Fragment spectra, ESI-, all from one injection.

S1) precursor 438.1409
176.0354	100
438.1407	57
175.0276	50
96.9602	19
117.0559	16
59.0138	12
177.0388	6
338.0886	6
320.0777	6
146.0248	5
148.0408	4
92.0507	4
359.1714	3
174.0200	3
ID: Fragments with one fitting formula: 117.0559 C5H9O3-, 59.0138 C2H3O2-. Energy setting: 27.5.

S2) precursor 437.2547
153.0559	100	C8H9O3-
437.2531	86	precursor
377.2335	65	C22H33O5- (loss of C2H4O2)
61.9884	48
375.2179	21	C22H31O5- (loss of C2H6O2)
59.0139	18	C2H3O2-
111.0453	14	C6H7O2-
393.3009	13
85.0660	11	C5H9O-
195.0661	11	C10H11O4-
378.2372	10
109.0661	7	C7H9O-
207.0662	7	C11H11O4-
135.0455	5	C8H7O2-
125.0249	5	C6H5O3-
179.0351	4	C9H7O4-
97.0297	4
57.0346	3
151.0769	3
154.0591	3
179.0721	3
ID: Tentative composition C24H37O7-. Estimated probability 0.80. Energy setting: 27.5.

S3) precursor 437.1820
88.9882	100	C2HO4-
60.9931	14	CHO3-
347.1878	11	C20H27O5- (loss of C2H2O4)
85.0296	4
364.9930	4
ID: Likely formula C22H30O9 ([M-H]-, ion C22H29O9-). Estimated probability 0.83. Energy setting: 27.5.

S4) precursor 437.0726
437.0722	100	precursor
275.0197	83	C13H7O7-
274.0121	56
117.0558	16	C5H9O3-
257.0092	15
190.0274	12	C10H6O4-•
218.0224	11	C11H6O5-•
229.0141	9
276.0231	7
59.0138	6	C2H3O2-
258.0156	4
228.0071	3
201.0193	3
347.0776	3
189.0194	3
364.9932	3
203.0356	3
202.0274	2
ID: Tentatively O=c1c2cc(O)c(O)cc2oc2cc(O)c(OC3OC(CO)C(O)C(O)C3O)c(O)c12 or a related isomer (C19H18O12, [M-H]-). Likely class: Benzopyrans. Estimated probability 0.51. Energy setting: 27.5.

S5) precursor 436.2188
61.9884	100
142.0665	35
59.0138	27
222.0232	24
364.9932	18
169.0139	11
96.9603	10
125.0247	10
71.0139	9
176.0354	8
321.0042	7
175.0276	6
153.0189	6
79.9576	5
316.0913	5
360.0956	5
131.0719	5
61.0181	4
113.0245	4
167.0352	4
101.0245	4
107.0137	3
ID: Fragments with one fitting formula: 142.0665 C10H8N-, 125.0247 C6H5O3-, 71.0139 C3H3O2-, 59.0138 C2H3O2-. Energy setting: 27.5.

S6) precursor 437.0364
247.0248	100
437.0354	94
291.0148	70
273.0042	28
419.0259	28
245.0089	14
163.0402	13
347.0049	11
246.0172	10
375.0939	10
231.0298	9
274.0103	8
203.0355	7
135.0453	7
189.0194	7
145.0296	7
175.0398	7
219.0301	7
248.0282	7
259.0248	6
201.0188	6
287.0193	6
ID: Mass differences fit H2O to 419.0259. Energy setting: 27.5.

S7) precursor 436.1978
61.9884	100
373.2021	40
374.2050	8
125.0246	6	C6H5O3-
419.2455	4
ID: Tentative composition C22H30NO8-. Estimated probability 0.80. Energy setting: 27.5.

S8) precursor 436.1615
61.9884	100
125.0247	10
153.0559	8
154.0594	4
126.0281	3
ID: Formula candidates: C21H26NO9- 0.89. Assuming C21H26NO9-: main product ions: 153.0559 C8H9O3-, 125.0247 C6H5O3-. Energy setting: 27.5.

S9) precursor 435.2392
435.2389	100	precursor
125.0246	34	C6H5O3-
153.0559	17	C8H9O3-
61.9883	14
81.0347	7	C5H5O-
85.0297	5	C4H5O2-
57.0345	5	C3H5O-
166.0272	4	C8H6O4-•
83.0138	3	C4H3O2-
279.1241	3	C15H19O5-
179.0348	2	C9H7O4-
151.0043	2
124.0168	2
152.0120	2
180.0429	2
137.0974	2	C9H13O-
97.0658	2	C6H9O-
109.0660	2	C7H9O-
59.0137	1	C2H3O2-
69.0345	1	C4H5O-
83.0503	1	C5H7O-
97.0295	1	C5H5O2-
ID: Tentative composition C24H35O7-. Estimated probability 0.77. Energy setting: 27.5.

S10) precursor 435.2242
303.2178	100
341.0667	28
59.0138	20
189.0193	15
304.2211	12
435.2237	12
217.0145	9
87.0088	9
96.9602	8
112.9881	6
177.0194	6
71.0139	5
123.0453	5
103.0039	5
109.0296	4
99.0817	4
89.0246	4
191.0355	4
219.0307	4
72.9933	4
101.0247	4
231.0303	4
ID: Formula candidates: C20H35O10- 0.70. Assuming C20H35O10-: peaks explained: 303.2178 C16H31O5-, 177.0194 C9H5O4-, 123.0453 C7H7O2-, 112.9881 C4HO4-, 109.0296 C6H5O2-, 103.0039 C3H3O4-, 99.0817 C6H11O-, 87.0088 C3H3O3-, 71.0139 C3H3O2-, 59.0138 C2H3O2-. Energy setting: 27.5.

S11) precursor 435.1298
435.1300	100	precursor
169.0144	24	C7H5O5-
125.0246	19	C6H5O3-
123.0090	17
151.0038	12
59.0139	9	C2H3O2-
139.0040	7
211.0250	6	C9H7O6-
107.0139	5
71.0139	5	C3H3O2-
168.0067	5	C7H4O5-•
271.0457	4	C11H11O8-
140.0117	4	C6H4O4-•
89.0244	3	C3H5O3-
95.0139	3	C5H3O2-
136.9884	3
111.0092	2	C5H3O3-
141.0197	2	C6H5O4-
101.0245	2	C4H5O3-
61.9885	2
113.0247	2	C5H5O3-
79.0190	2	C5H3O-
ID: Likely Phenethyl 6-galloylglucoside, O=C(OCC1OC(OCCc2ccccc2)C(O)C(O)C1O)c1cc(O)c(O)c(O)c1 or a close isomer (C21H24O10, [M-H]-). Likely class: Benzene and substituted derivatives. Estimated probability 0.75. Energy setting: 27.5.
Chance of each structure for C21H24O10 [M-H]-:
- Phenethyl 6-galloylglucoside, O=C(OCC1OC(OCCc2ccccc2)C(O)C(O)C1O)c1cc(O)c(O)c(O)c1 (0.75)
- not listed (0.25)

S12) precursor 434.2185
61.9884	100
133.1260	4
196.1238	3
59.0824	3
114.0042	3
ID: Tentative composition C23H32NO7-. Estimated probability 0.73. Energy setting: 27.5.

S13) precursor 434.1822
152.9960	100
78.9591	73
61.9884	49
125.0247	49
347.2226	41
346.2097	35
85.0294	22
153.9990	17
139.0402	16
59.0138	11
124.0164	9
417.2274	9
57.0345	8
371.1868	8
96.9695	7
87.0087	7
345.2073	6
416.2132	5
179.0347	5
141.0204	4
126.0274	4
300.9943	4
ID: Fragments with one fitting formula: 139.0402 C7H7O3-, 125.0247 C6H5O3-, 87.0087 C3H3O3-, 85.0294 C4H5O2-, 59.0138 C2H3O2-, 57.0345 C3H5O-. Energy setting: 27.5.

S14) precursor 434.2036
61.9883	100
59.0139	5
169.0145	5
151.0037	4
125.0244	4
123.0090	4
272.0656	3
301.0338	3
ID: Formula candidates: C19H32NO10- 0.86. Assuming C19H32NO10-: fragment formulas: 169.0145 C7H5O5-, 125.0244 C6H5O3-, 59.0139 C2H3O2-. Energy setting: 27.5.

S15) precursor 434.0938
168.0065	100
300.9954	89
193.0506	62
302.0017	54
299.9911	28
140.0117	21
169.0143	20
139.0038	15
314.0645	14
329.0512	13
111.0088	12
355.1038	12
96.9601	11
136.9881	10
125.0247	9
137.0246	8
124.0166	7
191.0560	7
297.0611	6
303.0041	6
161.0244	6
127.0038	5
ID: Fragments with one fitting formula: 169.0143 C7H5O5-, 127.0038 C5H3O4-, 125.0247 C6H5O3-, 111.0088 C5H3O3-. Energy setting: 27.5.

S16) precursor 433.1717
433.1708	100	precursor
299.9911	49
300.9985	33
249.0618	27	C9H13O8-
113.0245	21	C5H5O3-
59.0138	20	C2H3O2-
71.0138	19	C3H3O2-
85.0296	19	C4H5O2-
75.0088	17	C2H3O3-
183.1027	16	C10H15O3-
271.0614	12
139.1127	11	C9H15O-
151.0039	11
87.0089	10	C3H3O3-
99.0089	9	C4H3O3-
267.0723	9	C9H15O9-
89.0245	8	C3H5O3-
69.0347	7	C4H5O-
95.0140	6	C5H3O2-
57.0345	6	C3H5O-
72.9930	6	C2HO3-
119.0503	6	C8H7O-
ID: Tentative composition C19H29O11-. Estimated probability 0.63. Energy setting: 27.5.

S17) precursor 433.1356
59.0138	100	C2H3O2-
117.0559	59	C5H9O3-
111.0089	31	C5H3O3-
125.0246	8	C6H5O3-
169.0143	8	C7H5O5-
315.0623	6
71.0140	4	C3H3O2-
71.0502	4	C4H7O-
101.0245	4	C4H5O3-
171.0189	4
ID: Likely formula C18H26O12 ([M-H]-, ion C18H25O12-). Estimated probability 0.84. Energy setting: 27.5.

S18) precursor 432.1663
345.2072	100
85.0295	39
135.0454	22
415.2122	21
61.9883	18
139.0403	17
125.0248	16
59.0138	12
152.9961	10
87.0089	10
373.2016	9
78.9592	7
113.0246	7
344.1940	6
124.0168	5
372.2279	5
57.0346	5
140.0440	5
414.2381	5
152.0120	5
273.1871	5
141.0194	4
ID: Fragments with one fitting formula: 139.0403 C7H7O3-, 125.0248 C6H5O3-, 113.0246 C5H5O3-, 87.0089 C3H3O3-, 85.0295 C4H5O2-, 59.0138 C2H3O2-. Energy setting: 27.5.

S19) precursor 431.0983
431.0985	100	precursor
269.0455	88	C15H9O5-
241.0506	73	C14H9O4-
298.0482	71	C16H10O6-•
59.0138	65	C2H3O2-
299.0551	30
270.0509	15
242.0539	7
89.0245	7	C3H5O3-
71.0139	7	C3H3O2-
101.0244	6	C4H5O3-
255.0307	3
227.0355	3
85.0296	3
113.0246	3
ID: Tentatively COc1cc(O)c2c(=O)c(OC3OCC(O)C(O)C3O)c(-c3ccc(O)cc3)oc2c1 or a related isomer (C21H20O10, [M-H]-). Likely class: Flavonoids. Estimated probability 0.52. Energy setting: 27.5.

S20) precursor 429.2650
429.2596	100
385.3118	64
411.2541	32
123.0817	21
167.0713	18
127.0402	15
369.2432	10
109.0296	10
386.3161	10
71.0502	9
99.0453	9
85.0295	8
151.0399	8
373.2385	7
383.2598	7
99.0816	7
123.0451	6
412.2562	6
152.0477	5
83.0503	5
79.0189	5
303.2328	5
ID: Mass differences fit H2O to 411.2541, CH2O2 to 383.2598. Fragments with one fitting formula: 127.0402 C6H7O3-, 123.0817 C8H11O-, 123.0451 C7H7O2-, 109.0296 C6H5O2-, 99.0816 C6H11O-, 99.0453 C5H7O2-, 85.0295 C4H5O2-, 83.0503 C5H7O-, 79.0189 C5H3O-, 71.0502 C4H7O-. Energy setting: 27.5.

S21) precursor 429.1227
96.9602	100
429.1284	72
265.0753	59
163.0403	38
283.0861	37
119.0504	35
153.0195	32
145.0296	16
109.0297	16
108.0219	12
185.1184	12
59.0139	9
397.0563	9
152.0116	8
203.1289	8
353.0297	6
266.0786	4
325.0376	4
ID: Fragments with one fitting formula: 109.0297 C6H5O2-, 59.0139 C2H3O2-. Formula candidates: C19H25O9S- 0.40. Energy setting: 27.5.

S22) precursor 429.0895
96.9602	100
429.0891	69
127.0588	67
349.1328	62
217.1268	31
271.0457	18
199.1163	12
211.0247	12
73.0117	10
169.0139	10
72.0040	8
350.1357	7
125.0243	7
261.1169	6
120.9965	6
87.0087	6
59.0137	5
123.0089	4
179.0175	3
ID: Mass differences fit SO3 to 349.1328. Fragments with one fitting formula: 125.0243 C6H5O3-, 87.0087 C3H3O3-, 59.0137 C2H3O2-. Formula candidates: C15H25O10S2- 0.19. Energy setting: 27.5.

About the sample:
Organism listed for the study: Syzygium hancei
Mass spectrometer: Q Exactive
Dataset: Reference metabolome of Syzygium hancei, several tissues, redundant spectra removed
